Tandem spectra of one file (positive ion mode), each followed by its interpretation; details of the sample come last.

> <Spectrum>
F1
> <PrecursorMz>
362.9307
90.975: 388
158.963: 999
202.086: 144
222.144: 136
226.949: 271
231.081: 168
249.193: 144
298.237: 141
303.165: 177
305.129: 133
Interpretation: Reads as inorganic or metal-containing ion. This scan alone may not settle the call. Eluted at 11.1 min.

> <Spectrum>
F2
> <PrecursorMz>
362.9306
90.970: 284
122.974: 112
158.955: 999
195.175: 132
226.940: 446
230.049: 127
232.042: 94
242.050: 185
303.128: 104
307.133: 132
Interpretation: Reads as inorganic or metal-containing ion. This scan alone may not settle the call. Eluted at 11.2 min.

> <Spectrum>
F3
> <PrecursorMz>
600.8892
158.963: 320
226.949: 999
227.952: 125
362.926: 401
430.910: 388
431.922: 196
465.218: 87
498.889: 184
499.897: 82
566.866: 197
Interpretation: Reads as inorganic or metal-containing ion. This scan alone may not settle the call. Eluted at 11.5 min.

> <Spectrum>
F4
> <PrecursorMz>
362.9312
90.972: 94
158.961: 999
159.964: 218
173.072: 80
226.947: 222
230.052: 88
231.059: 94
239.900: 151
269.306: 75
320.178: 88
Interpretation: Reads as inorganic or metal-containing ion. This scan alone may not settle the call. Eluted at 11.7 min.

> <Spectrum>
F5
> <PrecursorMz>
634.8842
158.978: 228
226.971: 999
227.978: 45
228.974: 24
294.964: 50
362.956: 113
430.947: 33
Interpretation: Reads as inorganic or metal-containing ion. Eluted at 11.9 min.

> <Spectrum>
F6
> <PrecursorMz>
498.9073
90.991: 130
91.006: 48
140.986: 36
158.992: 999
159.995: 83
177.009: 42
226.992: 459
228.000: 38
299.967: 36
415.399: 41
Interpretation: Reads as inorganic or metal-containing ion. This scan alone may not settle the call. Eluted at 12.1 min.

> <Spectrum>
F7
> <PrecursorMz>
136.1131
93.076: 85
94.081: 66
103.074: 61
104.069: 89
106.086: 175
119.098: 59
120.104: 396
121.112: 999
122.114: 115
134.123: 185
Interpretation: Best ion formula, uncertain: C9H14N+. This scan alone may not settle the call. Much of the strong signal is not assigned to this ion. Eluted at 12.3 min.

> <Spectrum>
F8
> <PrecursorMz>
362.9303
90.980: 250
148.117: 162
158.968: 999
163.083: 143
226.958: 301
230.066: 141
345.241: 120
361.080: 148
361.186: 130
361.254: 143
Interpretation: Reads as inorganic or metal-containing ion. This scan alone may not settle the call. Eluted at 12.8 min.

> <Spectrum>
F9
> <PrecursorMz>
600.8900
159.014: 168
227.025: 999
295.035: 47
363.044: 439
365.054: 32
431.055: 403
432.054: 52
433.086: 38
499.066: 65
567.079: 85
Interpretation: Reads as inorganic or metal-containing ion. This scan alone may not settle the call. Eluted at 13.1 min.

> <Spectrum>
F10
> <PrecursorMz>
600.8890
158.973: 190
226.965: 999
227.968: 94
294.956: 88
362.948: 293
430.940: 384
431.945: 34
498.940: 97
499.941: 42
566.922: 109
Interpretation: Reads as inorganic or metal-containing ion. Eluted at 13.2 min.

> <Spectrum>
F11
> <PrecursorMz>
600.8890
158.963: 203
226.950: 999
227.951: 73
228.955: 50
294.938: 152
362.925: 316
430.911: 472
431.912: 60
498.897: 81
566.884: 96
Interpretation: Reads as inorganic or metal-containing ion. Eluted at 13.2 min.

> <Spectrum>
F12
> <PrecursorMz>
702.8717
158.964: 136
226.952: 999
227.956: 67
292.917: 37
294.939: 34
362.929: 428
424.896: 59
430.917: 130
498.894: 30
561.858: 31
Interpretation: Likely salt cluster ion: C10O10F15Na6+. Eluted at 13.2 min.

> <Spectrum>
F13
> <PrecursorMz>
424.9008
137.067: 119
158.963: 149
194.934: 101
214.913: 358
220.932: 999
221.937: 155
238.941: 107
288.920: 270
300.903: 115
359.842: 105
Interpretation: Reads as inorganic or metal-containing ion. This scan alone may not settle the call. Eluted at 13.3 min.

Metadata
Study organism: Scleractinia
MS platform: maXis
Preparation in this study: Scrapings from ARMS units extracted and analysed by LC-MS/MS on a Bruker maXis qTOF.
Study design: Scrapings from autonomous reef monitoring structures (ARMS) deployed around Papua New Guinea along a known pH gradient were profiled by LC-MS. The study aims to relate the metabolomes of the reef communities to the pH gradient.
Material: ARMS unit scrapings
Method: maXis qTOF LC-MS
Setting: coral reef with pH gradient, Papua New Guinea
Title: Papua New Guinea pH gradient ARMS
Keywords: marine, coral, ARMS
Repository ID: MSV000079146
